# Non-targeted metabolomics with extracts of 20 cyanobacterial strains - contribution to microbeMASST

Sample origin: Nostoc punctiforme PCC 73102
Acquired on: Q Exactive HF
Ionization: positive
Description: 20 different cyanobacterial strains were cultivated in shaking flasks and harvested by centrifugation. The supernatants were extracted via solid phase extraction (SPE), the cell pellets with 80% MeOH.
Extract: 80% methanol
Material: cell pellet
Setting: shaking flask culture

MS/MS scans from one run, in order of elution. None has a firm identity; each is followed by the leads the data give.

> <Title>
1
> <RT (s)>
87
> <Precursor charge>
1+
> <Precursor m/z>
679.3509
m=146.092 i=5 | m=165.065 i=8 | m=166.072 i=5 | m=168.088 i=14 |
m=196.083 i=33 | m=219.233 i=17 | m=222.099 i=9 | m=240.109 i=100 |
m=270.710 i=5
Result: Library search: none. No confident formula. Low-mass fragments fit 168.088 C6H10N5O+, 166.072 C6H8N5O+.

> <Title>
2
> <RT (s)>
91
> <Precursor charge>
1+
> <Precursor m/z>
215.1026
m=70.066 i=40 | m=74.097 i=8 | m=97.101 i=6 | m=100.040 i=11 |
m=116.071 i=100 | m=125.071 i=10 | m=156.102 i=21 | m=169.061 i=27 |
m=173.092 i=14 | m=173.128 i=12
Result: Likely 1-(2-acetamidoacetyl)pyrrolidine-2-carboxylic acid, CC(=O)NCC(=O)N1CCCC1C(=O)O or a close isomer (C9H14N2O4, [M+H]+). (p = 0.73).
Structure candidates for C9H14N2O4 [M+H]+, most likely first: 1-(2-acetamidoacetyl)pyrrolidine-2-carboxylic acid, CC(=O)NCC(=O)N1CCCC1C(=O)O (0.73) | not listed (0.27)
Assigned peaks: 70.066 C4H8N+ | 74.097 C4H12N+ | 97.101 C7H13+ | 100.040 C4H6NO2+ | 116.071 C5H10NO2+ (loss of C4H5NO2) | 125.071 C6H9N2O+ (loss of C3H6O3) | 156.102 C8H14NO2+ (loss of CHNO2) | 169.061 C7H9N2O3+ (loss of C2H6O) | 173.092 C7H13N2O3+ (loss of C2H2O)

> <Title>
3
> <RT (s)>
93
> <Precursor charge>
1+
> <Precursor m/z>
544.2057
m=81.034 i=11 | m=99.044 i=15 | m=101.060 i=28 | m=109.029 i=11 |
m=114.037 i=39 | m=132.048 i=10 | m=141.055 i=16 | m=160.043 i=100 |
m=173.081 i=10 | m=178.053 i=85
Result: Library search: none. No confident formula. Low-mass fragments fit 141.055 C7H9O3+, 109.029 C6H5O2+, 101.060 C5H9O2+, 99.044 C5H7O2+, 81.034 C5H5O+.
